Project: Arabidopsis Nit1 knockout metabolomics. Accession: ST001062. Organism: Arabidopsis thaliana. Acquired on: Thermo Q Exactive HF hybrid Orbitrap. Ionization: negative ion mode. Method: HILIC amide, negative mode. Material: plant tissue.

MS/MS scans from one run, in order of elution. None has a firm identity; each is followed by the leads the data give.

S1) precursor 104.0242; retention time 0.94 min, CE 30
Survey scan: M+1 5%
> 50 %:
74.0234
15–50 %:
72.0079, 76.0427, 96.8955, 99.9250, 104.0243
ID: Unassigned.

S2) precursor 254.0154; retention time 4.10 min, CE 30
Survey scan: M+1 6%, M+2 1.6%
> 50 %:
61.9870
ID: Best ion formula, uncertain: C6H8NO10-.

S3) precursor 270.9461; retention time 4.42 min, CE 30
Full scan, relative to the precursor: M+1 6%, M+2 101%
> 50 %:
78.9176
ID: Best ion formula, uncertain: C6H8BrO7-.
Peaks:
  m/z 78.9176 Br-
